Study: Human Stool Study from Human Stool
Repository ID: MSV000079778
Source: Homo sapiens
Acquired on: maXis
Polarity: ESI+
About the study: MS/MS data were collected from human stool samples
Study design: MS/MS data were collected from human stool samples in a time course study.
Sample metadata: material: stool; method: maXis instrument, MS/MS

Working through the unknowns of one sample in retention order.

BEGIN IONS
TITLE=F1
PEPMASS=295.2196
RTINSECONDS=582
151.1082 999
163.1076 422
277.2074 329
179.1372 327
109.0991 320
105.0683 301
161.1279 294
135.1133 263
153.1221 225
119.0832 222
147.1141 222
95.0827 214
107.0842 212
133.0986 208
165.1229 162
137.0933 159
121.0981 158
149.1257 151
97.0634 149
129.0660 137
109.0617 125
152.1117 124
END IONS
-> Neutral losses: H2O to 277.2074.

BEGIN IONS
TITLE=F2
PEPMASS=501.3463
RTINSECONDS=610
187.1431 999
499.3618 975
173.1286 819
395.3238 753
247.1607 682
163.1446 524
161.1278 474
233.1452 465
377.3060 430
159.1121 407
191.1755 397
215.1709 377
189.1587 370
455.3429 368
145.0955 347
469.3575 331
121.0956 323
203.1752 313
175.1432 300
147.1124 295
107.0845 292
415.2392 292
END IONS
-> Neutral losses: CH2O2 to 455.3429. Low-mass fragments fit 145.0955 C6H13N2O2+, 121.0956 C4H13N2O2+.

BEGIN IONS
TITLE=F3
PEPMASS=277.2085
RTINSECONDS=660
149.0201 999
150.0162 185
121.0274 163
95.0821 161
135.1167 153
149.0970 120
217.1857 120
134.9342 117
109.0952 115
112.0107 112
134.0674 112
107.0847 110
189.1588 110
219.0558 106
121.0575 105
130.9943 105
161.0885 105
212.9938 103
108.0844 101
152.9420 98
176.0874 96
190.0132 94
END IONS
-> Neutral losses: C2H4O2 to 217.1857.

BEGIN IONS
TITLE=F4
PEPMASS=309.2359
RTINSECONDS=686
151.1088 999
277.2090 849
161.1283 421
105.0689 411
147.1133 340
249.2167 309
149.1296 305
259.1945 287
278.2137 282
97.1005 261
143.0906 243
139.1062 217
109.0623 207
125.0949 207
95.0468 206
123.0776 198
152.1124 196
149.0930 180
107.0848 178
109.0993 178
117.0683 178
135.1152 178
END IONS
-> Neutral losses: CH4O to 277.2090, C2H4O2 to 249.2167. Low-mass fragments fit 97.1005 C7H13+.

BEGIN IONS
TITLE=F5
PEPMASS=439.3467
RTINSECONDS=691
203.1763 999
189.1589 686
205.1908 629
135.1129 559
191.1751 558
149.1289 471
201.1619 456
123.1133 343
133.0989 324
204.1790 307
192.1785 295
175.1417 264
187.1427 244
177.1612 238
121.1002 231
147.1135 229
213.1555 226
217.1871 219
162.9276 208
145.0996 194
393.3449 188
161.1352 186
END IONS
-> Neutral losses: CH2O2 to 393.3449.

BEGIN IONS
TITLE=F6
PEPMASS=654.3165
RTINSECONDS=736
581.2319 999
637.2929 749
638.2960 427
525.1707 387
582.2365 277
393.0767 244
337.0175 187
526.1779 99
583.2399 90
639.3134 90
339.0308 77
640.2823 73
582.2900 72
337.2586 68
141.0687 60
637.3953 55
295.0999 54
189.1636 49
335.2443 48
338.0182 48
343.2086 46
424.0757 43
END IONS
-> Neutral losses: NH3 to 637.2929. Ranked ion formulas (unconfirmed): C38H44N3O7+ (88% of fragment height).

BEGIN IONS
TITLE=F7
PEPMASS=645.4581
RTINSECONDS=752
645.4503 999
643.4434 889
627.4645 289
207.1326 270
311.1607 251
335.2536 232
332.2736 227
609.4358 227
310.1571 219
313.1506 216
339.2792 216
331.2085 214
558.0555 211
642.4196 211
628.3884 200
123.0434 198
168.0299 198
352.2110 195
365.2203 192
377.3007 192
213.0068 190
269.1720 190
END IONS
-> Neutral losses: 2 H2O to 609.4358.

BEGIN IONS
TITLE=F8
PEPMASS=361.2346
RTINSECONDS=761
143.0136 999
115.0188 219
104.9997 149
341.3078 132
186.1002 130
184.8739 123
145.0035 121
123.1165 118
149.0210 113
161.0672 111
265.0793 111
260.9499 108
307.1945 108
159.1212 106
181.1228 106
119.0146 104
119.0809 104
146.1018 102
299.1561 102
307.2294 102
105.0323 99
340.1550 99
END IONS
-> Tentative composition C20H34NaO4+.
